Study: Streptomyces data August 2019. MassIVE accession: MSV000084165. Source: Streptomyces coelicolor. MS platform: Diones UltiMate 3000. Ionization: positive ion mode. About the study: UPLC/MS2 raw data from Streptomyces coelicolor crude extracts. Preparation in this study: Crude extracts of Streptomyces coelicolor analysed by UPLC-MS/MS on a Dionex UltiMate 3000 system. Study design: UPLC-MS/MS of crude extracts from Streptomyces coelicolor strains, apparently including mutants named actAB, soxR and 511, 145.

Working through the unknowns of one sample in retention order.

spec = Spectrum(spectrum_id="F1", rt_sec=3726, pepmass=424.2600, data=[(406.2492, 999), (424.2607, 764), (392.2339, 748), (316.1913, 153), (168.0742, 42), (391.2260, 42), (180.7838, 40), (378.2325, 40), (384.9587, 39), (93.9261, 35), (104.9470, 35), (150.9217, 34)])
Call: Likely COC1=CC(c2ccc[nH]2)=NC1=Cc1ccc(CCCCCCCCCCC(=O)O)[nH]1 or a close isomer (C25H33N3O3, [M+H]+). Confidence 0.71.
Annotated peaks: 316.1913 C19H26NO3+; 392.2339 C24H30N3O2+; 406.2492 C25H32N3O2+; 424.2607 C25H34N3O3+ (precursor)
Candidates for C25H33N3O3 [M+H]+, with the chance of each: COC1=CC(c2ccc[nH]2)=NC1=Cc1ccc(CCCCCCCCCCC(=O)O)[nH]1: 0.71; other: 0.29

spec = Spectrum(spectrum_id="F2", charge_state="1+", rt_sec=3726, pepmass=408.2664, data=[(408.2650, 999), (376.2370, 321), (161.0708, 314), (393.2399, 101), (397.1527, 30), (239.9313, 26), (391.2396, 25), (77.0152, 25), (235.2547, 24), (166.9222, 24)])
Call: No annotation.

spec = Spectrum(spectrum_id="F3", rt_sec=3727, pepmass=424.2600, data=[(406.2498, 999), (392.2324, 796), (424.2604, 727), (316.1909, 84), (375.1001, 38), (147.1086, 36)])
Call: Likely COC1=CC(c2ccc[nH]2)=NC1=Cc1ccc(CCCCCCCCCCC(=O)O)[nH]1 or a close isomer (C25H33N3O3, [M+H]+). Confidence 0.72.
Annotated peaks: 316.1909 C19H26NO3+; 392.2324 C24H30N3O2+; 406.2498 C25H32N3O2+; 424.2604 C25H34N3O3+ (precursor)
Candidates for C25H33N3O3 [M+H]+, with the chance of each: COC1=CC(c2ccc[nH]2)=NC1=Cc1ccc(CCCCCCCCCCC(=O)O)[nH]1: 0.72; other: 0.28

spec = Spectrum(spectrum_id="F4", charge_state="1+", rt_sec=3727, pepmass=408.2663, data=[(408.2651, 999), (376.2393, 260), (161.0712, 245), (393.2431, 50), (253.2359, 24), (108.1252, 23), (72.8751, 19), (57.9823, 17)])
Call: Tentative formulas, best first: C25H34N3O2+ (score 0.72, explains 68%). If right, neutral C25H33N3O2, [M+H]+. Assuming C25H34N3O2+: peaks explained: 376.2393 C24H30N3O+, 161.0712 C9H9N2O+. Mass differences fit CH4O to 376.2393.

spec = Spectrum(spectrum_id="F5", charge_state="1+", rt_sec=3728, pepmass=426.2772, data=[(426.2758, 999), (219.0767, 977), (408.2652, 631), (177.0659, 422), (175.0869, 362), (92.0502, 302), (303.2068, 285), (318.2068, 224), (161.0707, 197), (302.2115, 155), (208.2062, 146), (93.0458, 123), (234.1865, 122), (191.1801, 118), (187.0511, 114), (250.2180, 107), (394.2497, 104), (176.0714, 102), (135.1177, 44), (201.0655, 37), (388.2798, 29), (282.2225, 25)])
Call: Tentative formulas, best first: C25H36N3O3+ (score 0.89, explains 98%). If right, neutral C25H35N3O3, [M+H]+. Assuming C25H36N3O3+: assigned ions: 408.2652 C25H34N3O2+, 394.2497 C24H32N3O2+, 318.2068 C19H28NO3+, 303.2068 C18H27N2O2+, 302.2115 C19H28NO2+, 250.2180 C16H28NO+, 234.1865 C15H24NO+, 219.0767 C11H11N2O3+, 208.2062 C14H26N+, 191.1801 C14H23+, 187.0511 C10H7N2O2+, 177.0659 C9H9N2O2+, 176.0714 C10H10NO2+, 175.0869 C10H11N2O+, 161.0707 C9H9N2O+, 135.1177 C10H15+, 93.0458 C5H5N2+, 92.0502 C6H6N+. Mass differences fit H2O to 408.2652, CH4O to 394.2497.

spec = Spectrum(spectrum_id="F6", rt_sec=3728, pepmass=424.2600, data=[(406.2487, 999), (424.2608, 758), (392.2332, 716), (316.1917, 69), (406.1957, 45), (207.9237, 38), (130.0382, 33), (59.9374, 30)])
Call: Likely COC1=CC(c2ccc[nH]2)=NC1=Cc1ccc(CCCCCCCCCCC(=O)O)[nH]1 or a close isomer (C25H33N3O3, [M+H]+). Confidence 0.71.
Annotated peaks: 316.1917 C19H26NO3+; 392.2332 C24H30N3O2+; 406.2487 C25H32N3O2+; 424.2608 C25H34N3O3+ (precursor)
Candidates for C25H33N3O3 [M+H]+, with the chance of each: COC1=CC(c2ccc[nH]2)=NC1=Cc1ccc(CCCCCCCCCCC(=O)O)[nH]1: 0.71; other: 0.29

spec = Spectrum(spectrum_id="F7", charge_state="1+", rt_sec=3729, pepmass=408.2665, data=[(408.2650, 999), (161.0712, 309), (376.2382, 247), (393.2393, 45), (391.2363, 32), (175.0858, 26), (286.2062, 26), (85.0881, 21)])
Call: Mass differences fit CH4O to 376.2382.

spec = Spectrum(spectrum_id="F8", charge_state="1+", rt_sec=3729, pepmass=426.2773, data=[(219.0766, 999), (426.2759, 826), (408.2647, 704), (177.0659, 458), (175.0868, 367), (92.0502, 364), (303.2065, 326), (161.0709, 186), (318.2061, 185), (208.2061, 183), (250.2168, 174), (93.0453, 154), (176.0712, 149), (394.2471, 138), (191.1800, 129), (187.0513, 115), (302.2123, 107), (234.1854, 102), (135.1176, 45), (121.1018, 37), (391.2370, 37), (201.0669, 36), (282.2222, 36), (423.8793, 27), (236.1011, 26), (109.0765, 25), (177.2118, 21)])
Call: Tentative formulas, best first: C25H36N3O3+ (score 0.89, explains 96%). If right, neutral C25H35N3O3, [M+H]+. Assuming C25H36N3O3+: peaks explained: 408.2647 C25H34N3O2+, 318.2061 C19H28NO3+, 303.2065 C18H27N2O2+, 302.2123 C19H28NO2+, 250.2168 C16H28NO+, 234.1854 C15H24NO+, 219.0766 C11H11N2O3+, 208.2061 C14H26N+, 191.1800 C14H23+, 187.0513 C10H7N2O2+, 177.0659 C9H9N2O2+, 176.0712 C10H10NO2+, 175.0868 C10H11N2O+, 161.0709 C9H9N2O+, 135.1176 C10H15+, 93.0453 C5H5N2+, 92.0502 C6H6N+. Mass differences fit H2O to 408.2647.

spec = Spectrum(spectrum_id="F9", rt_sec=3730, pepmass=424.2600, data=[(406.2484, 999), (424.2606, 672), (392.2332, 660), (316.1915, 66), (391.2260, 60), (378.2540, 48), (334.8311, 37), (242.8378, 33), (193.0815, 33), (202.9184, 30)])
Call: Likely COC1=CC(c2ccc[nH]2)=NC1=Cc1ccc(CCCCCCCCCCC(=O)O)[nH]1 or a close isomer (C25H33N3O3, [M+H]+). Confidence 0.72.
Annotated peaks: 316.1915 C19H26NO3+; 378.2540 C24H32N3O+; 392.2332 C24H30N3O2+; 406.2484 C25H32N3O2+; 424.2606 C25H34N3O3+ (precursor)
Candidates for C25H33N3O3 [M+H]+, with the chance of each: COC1=CC(c2ccc[nH]2)=NC1=Cc1ccc(CCCCCCCCCCC(=O)O)[nH]1: 0.72; other: 0.28

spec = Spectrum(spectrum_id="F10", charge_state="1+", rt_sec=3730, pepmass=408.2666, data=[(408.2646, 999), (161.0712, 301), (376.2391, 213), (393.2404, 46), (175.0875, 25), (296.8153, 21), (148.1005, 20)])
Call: Tentative formulas, best first: C25H34N3O2+ (score 0.87, explains 91%). If right, neutral C25H33N3O2, [M+H]+. Assuming C25H34N3O2+: main product ions: 376.2391 C24H30N3O+, 175.0875 C10H11N2O+, 161.0712 C9H9N2O+. Mass differences fit CH4O to 376.2391.

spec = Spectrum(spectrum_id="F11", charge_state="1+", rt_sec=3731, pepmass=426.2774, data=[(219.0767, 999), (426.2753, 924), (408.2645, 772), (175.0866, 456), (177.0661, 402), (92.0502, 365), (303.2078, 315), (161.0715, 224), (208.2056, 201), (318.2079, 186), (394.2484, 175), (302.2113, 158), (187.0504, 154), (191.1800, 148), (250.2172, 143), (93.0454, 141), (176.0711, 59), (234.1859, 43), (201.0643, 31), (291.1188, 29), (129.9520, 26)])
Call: Tentative formulas, best first: C25H36N3O3+ (score 0.87, explains 94%). If right, neutral C25H35N3O3, [M+H]+. Assuming C25H36N3O3+: peaks explained: 408.2645 C25H34N3O2+, 394.2484 C24H32N3O2+, 318.2079 C19H28NO3+, 303.2078 C18H27N2O2+, 302.2113 C19H28NO2+, 250.2172 C16H28NO+, 234.1859 C15H24NO+, 219.0767 C11H11N2O3+, 208.2056 C14H26N+, 191.1800 C14H23+, 187.0504 C10H7N2O2+, 177.0661 C9H9N2O2+, 176.0711 C10H10NO2+, 175.0866 C10H11N2O+, 161.0715 C9H9N2O+, 93.0454 C5H5N2+, 92.0502 C6H6N+. Mass differences fit H2O to 408.2645, CH4O to 394.2484.

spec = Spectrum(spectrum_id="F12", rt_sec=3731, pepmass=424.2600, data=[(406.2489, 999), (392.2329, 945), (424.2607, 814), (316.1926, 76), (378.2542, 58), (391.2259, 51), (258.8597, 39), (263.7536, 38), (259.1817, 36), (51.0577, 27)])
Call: Likely COC1=CC(c2ccc[nH]2)=NC1=Cc1ccc(CCCCCCCCCCC(=O)O)[nH]1 or a close isomer (C25H33N3O3, [M+H]+). Confidence 0.72.
Annotated peaks: 316.1926 C19H26NO3+; 378.2542 C24H32N3O+; 392.2329 C24H30N3O2+; 406.2489 C25H32N3O2+; 424.2607 C25H34N3O3+ (precursor)
Candidates for C25H33N3O3 [M+H]+, with the chance of each: COC1=CC(c2ccc[nH]2)=NC1=Cc1ccc(CCCCCCCCCCC(=O)O)[nH]1: 0.72; other: 0.28

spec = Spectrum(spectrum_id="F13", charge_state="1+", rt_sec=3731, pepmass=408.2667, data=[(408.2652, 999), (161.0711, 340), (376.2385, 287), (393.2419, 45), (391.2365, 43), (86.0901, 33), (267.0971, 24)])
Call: Mass differences fit CH4O to 376.2385.

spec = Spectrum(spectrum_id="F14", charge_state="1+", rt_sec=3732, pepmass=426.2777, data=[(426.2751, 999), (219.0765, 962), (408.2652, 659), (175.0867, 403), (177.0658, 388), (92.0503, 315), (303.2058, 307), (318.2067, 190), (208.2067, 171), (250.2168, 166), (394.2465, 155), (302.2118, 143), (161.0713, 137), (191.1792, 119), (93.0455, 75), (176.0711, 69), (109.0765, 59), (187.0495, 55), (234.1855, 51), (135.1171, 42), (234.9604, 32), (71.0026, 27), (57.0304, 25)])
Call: Tentative formulas, best first: C25H36N3O3+ (score 0.88, explains 91%). If right, neutral C25H35N3O3, [M+H]+. Assuming C25H36N3O3+: fragments: 408.2652 C25H34N3O2+, 318.2067 C19H28NO3+, 303.2058 C18H27N2O2+, 302.2118 C19H28NO2+, 250.2168 C16H28NO+, 234.1855 C15H24NO+, 219.0765 C11H11N2O3+, 208.2067 C14H26N+, 191.1792 C14H23+, 177.0658 C9H9N2O2+, 176.0711 C10H10NO2+, 175.0867 C10H11N2O+, 161.0713 C9H9N2O+, 135.1171 C10H15+, 109.0765 C6H9N2+, 93.0455 C5H5N2+, 92.0503 C6H6N+. Mass differences fit H2O to 408.2652.

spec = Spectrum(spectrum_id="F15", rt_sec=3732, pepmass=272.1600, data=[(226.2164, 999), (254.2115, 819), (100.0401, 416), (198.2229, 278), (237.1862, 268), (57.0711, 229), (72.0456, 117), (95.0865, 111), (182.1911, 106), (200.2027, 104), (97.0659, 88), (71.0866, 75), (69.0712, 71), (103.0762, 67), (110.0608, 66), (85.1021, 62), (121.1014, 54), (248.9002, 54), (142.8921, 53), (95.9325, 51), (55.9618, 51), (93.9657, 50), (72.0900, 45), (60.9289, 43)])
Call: Small ions: 110.0608 C6H8NO+, 103.0762 C5H11O2+, 100.0401 C4H6NO2+, 97.0659 C6H9O+, 95.0865 C7H11+, 85.1021 C6H13+, 71.0866 C5H11+.

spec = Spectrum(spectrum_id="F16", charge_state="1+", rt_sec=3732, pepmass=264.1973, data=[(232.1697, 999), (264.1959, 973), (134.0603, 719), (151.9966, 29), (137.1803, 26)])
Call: C16H26NO2+; most likely C16H25NO2 as [M+H]+. No structure assigned. Confidence 0.79.
Annotated peaks: 134.0603 C8H8NO+; 232.1697 C15H22NO+; 264.1959 C16H26NO2+ (precursor)
Candidates for C16H25NO2 [M+H]+, with the chance of each: CC(=NO)c1cc(C(C)(C)C)c(O)c(C(C)(C)C)c1: 0.13; methyl 2-amino-5-octylbenzoate, CCCCCCCCc1ccc(N)c(C(=O)OC)c1: 0.03; methyl 2-(heptan-2-ylamino)-5-methylbenzoate, CCCCCC(C)Nc1ccc(C)cc1C(=O)OC: 0.03; other: 0.81

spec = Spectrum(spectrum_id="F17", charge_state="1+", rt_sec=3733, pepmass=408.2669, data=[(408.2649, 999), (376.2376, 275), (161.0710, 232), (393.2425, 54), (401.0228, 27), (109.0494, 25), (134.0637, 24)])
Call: Tentative formulas, best first: C25H34N3O2+ (score 0.76, explains 72%). If right, neutral C25H33N3O2, [M+H]+. Assuming C25H34N3O2+: assigned ions: 376.2376 C24H30N3O+, 161.0710 C9H9N2O+.

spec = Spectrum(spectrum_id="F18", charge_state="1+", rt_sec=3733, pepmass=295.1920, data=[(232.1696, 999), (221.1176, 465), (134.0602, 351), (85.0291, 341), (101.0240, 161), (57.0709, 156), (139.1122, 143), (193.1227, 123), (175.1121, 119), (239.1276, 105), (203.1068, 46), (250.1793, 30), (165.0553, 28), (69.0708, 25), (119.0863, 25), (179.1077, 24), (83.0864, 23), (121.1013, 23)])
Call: C17H27O4+; most likely C17H26O4 as [M+H]+. No structure assigned. Confidence 0.90.
Annotated peaks: 57.0709 C4H9+; 85.0291 C4H5O2+; 101.0240 C4H5O3+; 139.1122 C9H15O+; 175.1121 C12H15O+; 193.1227 C12H17O2+; 221.1176 C13H17O3+; 239.1276 C13H19O4+

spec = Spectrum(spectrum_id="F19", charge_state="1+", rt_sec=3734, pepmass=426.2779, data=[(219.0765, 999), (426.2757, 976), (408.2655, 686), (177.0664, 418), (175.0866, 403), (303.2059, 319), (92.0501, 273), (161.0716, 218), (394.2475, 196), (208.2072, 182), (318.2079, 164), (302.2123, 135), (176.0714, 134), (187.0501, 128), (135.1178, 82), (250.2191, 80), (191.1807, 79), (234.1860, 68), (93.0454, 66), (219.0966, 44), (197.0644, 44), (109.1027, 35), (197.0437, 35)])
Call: Tentative formulas, best first: C25H36N3O3+ (score 0.82, explains 87%). If right, neutral C25H35N3O3, [M+H]+. Assuming C25H36N3O3+: fragment formulas: 408.2655 C25H34N3O2+, 318.2079 C19H28NO3+, 303.2059 C18H27N2O2+, 302.2123 C19H28NO2+, 234.1860 C15H24NO+, 219.0765 C11H11N2O3+, 208.2072 C14H26N+, 191.1807 C14H23+, 187.0501 C10H7N2O2+, 177.0664 C9H9N2O2+, 176.0714 C10H10NO2+, 175.0866 C10H11N2O+, 161.0716 C9H9N2O+, 135.1178 C10H15+, 93.0454 C5H5N2+, 92.0501 C6H6N+. Mass differences fit H2O to 408.2655.
